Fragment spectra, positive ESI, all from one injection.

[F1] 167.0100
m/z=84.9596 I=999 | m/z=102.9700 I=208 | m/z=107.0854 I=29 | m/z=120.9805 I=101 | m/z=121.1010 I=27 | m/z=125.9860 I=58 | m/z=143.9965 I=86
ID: Probably not a sample metabolite as such: calcium adduct ion, CaC3H8N2O2Na+. tR 9.4 min.

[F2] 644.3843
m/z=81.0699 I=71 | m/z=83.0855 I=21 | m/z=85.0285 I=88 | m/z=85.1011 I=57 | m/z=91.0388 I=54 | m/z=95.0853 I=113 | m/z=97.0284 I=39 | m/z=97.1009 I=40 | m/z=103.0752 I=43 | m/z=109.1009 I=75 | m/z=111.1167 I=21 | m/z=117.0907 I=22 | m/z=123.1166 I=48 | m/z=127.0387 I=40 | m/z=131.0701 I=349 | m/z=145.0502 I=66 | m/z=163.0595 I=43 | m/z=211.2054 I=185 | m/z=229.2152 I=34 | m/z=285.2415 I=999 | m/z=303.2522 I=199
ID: Tentative composition C29H58NO14+. tR 9.5 min.
Assigned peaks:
  303.2522 C17H35O4+
  285.2415 C17H33O3+
  211.2054 C14H27O+
  163.0595 C6H11O5+
  145.0502 C6H9O4+
  131.0701 C6H11O3+
  127.0387 C6H7O3+
  123.1166 C9H15+
  109.1009 C8H13+
  103.0752 C5H11O2+
  97.1009 C7H13+
  95.0853 C7H11+
  91.0388 C3H7O3+
  85.1011 C6H13+
  85.0285 C4H5O2+
  81.0699 C6H9+

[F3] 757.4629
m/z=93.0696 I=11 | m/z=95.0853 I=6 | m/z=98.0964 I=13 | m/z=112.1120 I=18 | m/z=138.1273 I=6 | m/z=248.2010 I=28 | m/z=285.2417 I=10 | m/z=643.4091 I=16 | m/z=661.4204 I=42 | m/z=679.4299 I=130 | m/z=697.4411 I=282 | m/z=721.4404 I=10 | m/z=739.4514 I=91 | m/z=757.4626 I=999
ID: Likely formula C42H64N2O10 ([M+H]+, ion C42H65N2O10+). tR 9.5 min.
Assigned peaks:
  757.4626 C42H65N2O10+ (precursor)
  739.4514 C42H63N2O9+ loss of H2O
  697.4411 C40H61N2O8+ loss of C2H4O2
  679.4299 C40H59N2O7+ loss of C2H6O3
  661.4204 C40H57N2O6+ loss of C2H8O4
  643.4091 C40H55N2O5+
  248.2010 C16H26NO+
  112.1120 C7H14N+
  98.0964 C6H12N+
Structure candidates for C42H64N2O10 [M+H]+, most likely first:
  0.05 CNCCNCC1(O)C2OC(=O)C=C2C2C(CC3(O)C2(C)CCC2C3(O)CC3CC(C(C)C4CCCC4)CCC4C(O)CCC2(C=O)C34OC(C)=O)C1O (in silico)
  0.03 CNCCNCC1(O)C2OC(=O)C=C2C2C(CC3(OC(C)=O)C2(C)CCC2C3(O)CC3CC(C(C)C4CCCC4)CCC4C(O)CCC2(C=O)C34O)C1O (in silico)
  0.03 CNCCNCC1(O)C2OC(=O)C=C2C2C(CC3(O)C2(C)CCC2C3(O)CC3CC(C(C)C4CCCC4)CCC4C(OC(C)=O)CCC2(C=O)C34O)C1O (in silico)
  0.89 none of these

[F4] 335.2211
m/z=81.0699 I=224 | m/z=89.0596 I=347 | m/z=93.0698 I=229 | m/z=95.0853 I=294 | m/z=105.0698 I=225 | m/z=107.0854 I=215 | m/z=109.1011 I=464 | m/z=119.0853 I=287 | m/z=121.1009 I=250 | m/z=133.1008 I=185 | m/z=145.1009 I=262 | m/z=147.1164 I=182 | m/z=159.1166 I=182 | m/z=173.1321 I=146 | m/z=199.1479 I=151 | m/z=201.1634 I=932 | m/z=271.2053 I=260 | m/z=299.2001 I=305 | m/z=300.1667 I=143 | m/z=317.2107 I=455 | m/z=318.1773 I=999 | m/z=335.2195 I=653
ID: Likely formula C20H30O4 ([M+H]+, ion C20H31O4+). tR 9.5 min.
Assigned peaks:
  335.2195 C20H31O4+ (precursor)
  317.2107 C20H29O3+ loss of H2O
  299.2001 C20H27O2+ loss of 2 H2O
  271.2053 C19H27O+ loss of CH2O2 + H2O
  201.1634 C15H21+
  199.1479 C15H19+
  173.1321 C13H17+
  159.1166 C12H15+
  147.1164 C11H15+
  119.0853 C9H11+
  109.1011 C8H13+
  107.0854 C8H11+
  105.0698 C8H9+
  95.0853 C7H11+
  93.0698 C7H9+
  81.0699 C6H9+
Structure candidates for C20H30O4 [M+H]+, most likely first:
  0.07 CC(C)C1(O)C=C2C(=O)CC3C(C)(C(=O)O)CCCC3(C)C2CC1
  0.04 CC1(C(=O)O)CCCC2(C)C3CC4OC(C)(C)C4(O)C=C3CCC12
  0.89 none of these

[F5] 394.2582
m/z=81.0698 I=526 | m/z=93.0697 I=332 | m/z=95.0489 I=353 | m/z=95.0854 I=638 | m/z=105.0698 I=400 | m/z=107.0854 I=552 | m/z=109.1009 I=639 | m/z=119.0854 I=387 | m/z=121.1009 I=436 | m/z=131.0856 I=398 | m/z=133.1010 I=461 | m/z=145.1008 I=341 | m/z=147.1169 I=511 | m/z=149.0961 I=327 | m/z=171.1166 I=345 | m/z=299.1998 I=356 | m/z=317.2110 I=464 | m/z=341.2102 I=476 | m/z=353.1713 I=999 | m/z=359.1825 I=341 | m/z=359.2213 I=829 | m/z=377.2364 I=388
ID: Likely formula C22H32O5 ([M+NH4]+, ion C22H36NO5+). tR 9.5 min.
Assigned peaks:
  359.2213 C22H31O4+ loss of H2O + NH3
  341.2102 C22H29O3+ loss of 2 H2O + NH3
  317.2110 C20H29O3+ loss of C2H7NO2
  299.1998 C20H27O2+ loss of C2H9NO3
  171.1166 C13H15+
  149.0961 C10H13O+
  147.1169 C11H15+
  131.0856 C10H11+
  119.0854 C9H11+
  109.1009 C8H13+
  107.0854 C8H11+
  105.0698 C8H9+
  95.0854 C7H11+
  95.0489 C6H7O+
  93.0697 C7H9+
  81.0698 C6H9+

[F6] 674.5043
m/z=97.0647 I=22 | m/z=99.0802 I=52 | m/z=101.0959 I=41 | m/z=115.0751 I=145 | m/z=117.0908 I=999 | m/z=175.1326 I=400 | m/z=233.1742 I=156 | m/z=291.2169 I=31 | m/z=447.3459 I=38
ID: Likely PPG (11), CC(O)COC(C)COC(C)COC(C)COC(C)COC(C)COC(C)COC(C)COC(C)COC(C)COC(C)CO (C33H68O12, [M+NH4]+). Likely class: Organooxygen compounds. tR 9.5 min.
Assigned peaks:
  233.1742 C12H25O4+
  175.1326 C9H19O3+
  117.0908 C6H13O2+
  115.0751 C6H11O2+
  101.0959 C6H13O+
  99.0802 C6H11O+
Structure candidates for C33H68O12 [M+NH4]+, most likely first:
  0.71 PPG (11), CC(O)COC(C)COC(C)COC(C)COC(C)COC(C)COC(C)COC(C)COC(C)COC(C)COC(C)CO
  0.29 none of these

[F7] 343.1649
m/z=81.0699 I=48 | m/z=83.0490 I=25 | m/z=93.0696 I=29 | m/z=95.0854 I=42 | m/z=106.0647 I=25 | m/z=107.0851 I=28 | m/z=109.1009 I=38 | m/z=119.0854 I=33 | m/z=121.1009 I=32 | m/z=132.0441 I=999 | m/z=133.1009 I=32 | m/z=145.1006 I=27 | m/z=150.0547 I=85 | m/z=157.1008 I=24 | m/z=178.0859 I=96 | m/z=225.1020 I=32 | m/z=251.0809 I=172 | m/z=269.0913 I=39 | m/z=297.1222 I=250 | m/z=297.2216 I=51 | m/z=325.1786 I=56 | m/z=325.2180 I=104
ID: [M+H]+ of C19H22N2O4; a weak lead is CCOC(=O)Nc1ccccc1Cc1ccccc1NC(=O)OCC or something close to it. Likely class: Benzene and substituted derivatives. tR 9.5 min.
Assigned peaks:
  297.1222 C17H17N2O3+ loss of C2H6O
  178.0859 C10H12NO2+
  150.0547 C8H8NO2+
  132.0441 C8H6NO+
  95.0854 C7H11+
  81.0699 C6H9+
Structure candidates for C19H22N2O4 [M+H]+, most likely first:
  0.18 CCOC(=O)Nc1ccccc1Cc1ccccc1NC(=O)OCC
  0.09 CCOC(=O)Nc1ccc(Cc2ccc(NC(=O)OCC)cc2)cc1
  0.73 none of these

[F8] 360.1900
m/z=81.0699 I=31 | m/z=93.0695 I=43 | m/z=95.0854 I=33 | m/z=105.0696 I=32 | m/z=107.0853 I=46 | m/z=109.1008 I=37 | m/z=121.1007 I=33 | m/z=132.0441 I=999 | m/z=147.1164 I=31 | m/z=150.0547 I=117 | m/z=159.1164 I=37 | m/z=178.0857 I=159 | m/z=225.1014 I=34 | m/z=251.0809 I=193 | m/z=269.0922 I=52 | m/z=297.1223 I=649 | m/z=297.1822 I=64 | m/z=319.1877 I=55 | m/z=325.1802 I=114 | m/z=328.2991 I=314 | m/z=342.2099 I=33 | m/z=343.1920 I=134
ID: Tentative composition C19H26N3O4+. A better scan would help confirm this. tR 9.5 min.
Assigned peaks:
  297.1223 C17H17N2O3+ loss of C2H9NO
  178.0857 C10H12NO2+
  150.0547 C8H8NO2+
  132.0441 C8H6NO+
  107.0853 C8H11+
  93.0695 C7H9+
Structure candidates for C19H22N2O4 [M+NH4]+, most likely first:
  0.24 CCOC(=O)Nc1ccccc1Cc1ccccc1NC(=O)OCC
  0.11 CCOC(=O)Nc1ccc(Cc2ccc(NC(=O)OCC)cc2)cc1
  0.65 none of these
